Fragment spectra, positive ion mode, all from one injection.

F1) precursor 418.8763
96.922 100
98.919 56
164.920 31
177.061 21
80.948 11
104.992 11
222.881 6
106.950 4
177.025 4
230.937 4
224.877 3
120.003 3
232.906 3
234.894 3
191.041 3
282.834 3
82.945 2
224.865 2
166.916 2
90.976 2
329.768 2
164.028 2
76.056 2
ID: Reads as inorganic or metal-containing ion. Confidence 0.80. Observed at 0.2 min.

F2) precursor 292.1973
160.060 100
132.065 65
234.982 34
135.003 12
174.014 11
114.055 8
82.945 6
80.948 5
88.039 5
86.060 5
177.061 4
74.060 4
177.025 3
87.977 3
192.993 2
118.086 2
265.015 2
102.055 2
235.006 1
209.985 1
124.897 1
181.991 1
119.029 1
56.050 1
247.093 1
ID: By mass alone: 88.039 C3H6NO2+. No confident formula. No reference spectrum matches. Observed at 0.3 min.

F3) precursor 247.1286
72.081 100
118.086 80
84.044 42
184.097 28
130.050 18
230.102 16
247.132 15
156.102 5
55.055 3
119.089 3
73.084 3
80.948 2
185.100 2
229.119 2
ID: Likely gamma-glutamylvaline, CC(C)C(NC(=O)CCC(N)C(=O)O)C(=O)O (C10H18N2O5, [M+H]+). Likely class: Carboxylic acids and derivatives. Confidence 0.71. Observed at 0.5 min.
Possible structures for C10H18N2O5 [M+H]+ (probability): gamma-glutamylvaline, CC(C)C(NC(=O)CCC(N)C(=O)O)C(=O)O 71% | 2-amino-5-[[(1S)-1-carboxybutyl]amino]-5-oxopentanoic acid, CCCC(NC(=O)CCC(N)C(=O)O)C(=O)O 4% | other 25%
Assigned peaks: 72.081: C4H10N+ valine immonium | 84.044: C4H6NO+ | 118.086: C5H12NO2+ (piece *NC(C(=O)O)C(C)C) | 130.050: C5H8NO3+ (piece *C(=O)CCC(N)C(=O)O) | 156.102: C8H14NO2+ (loss of C2H5NO3) | 184.097: C9H14NO3+ (loss of CH5NO2) | 230.102: C10H16NO5+ (loss of NH3)

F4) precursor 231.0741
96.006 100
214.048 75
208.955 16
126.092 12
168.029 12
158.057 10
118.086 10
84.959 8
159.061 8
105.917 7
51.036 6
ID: Losses from the precursor: NH3 to 214.048. By mass alone: 118.086 C5H12NO2+. Ranked ion formulas (unconfirmed): C10H12N2NaO3+ 0.36; C5H16N2O6P+ 0.12. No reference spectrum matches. Observed at 0.6 min.

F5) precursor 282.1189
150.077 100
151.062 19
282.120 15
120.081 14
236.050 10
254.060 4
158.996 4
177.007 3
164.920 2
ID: Best ion formula, uncertain: C11H16N5O4+. Likely class: Purine nucleosides. Confidence 0.83. Observed at 0.6 min.
Assigned peaks: 120.081: C8H10N+ | 150.077: C6H8N5+ | 151.062: C6H7N4O+ | 282.120: C11H16N5O4+ precursor

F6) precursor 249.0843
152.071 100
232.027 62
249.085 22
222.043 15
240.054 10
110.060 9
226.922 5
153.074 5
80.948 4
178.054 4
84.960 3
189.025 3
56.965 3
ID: [M+Na]+ of C10H14N2O4; a weak lead is PyroGlu-Pro, O=C1CCC(C(=O)N2CCCC2C(=O)O)N1 or something close to it. Likely class: Carboxylic acids and derivatives. Another ion of the same compound would help confirm this. Confidence 0.54. Observed at 0.6 min.
Assigned peaks: 110.060: C6H8NO+ | 152.071: C8H10NO2+ (loss of C2H4NNaO2) | 249.085: C10H14N2NaO4+ precursor

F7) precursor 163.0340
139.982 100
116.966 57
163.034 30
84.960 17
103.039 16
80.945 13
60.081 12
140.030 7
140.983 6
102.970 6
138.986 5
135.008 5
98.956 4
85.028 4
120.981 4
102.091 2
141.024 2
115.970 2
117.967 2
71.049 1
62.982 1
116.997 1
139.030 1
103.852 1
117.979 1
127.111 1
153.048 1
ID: Reads as inorganic or metal-containing ion. Confidence 0.80. Observed at 0.8 min.

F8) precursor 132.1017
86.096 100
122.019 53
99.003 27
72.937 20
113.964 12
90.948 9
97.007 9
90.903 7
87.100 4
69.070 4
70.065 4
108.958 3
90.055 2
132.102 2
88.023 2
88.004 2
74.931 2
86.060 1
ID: Likely formula C6H13NO2 ([M+H]+, ion C6H14NO2+). Much of the strong signal is not assigned to this ion. Observed at 0.9 min.

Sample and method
Source: Homo sapiens
MS platform: Q Exactive
Sample metadata: method: Kinetex 2.6 um C18; dose: dilution factor 1; extract: 80% ethanol; material: serum (NIST SRM 1950)
Study: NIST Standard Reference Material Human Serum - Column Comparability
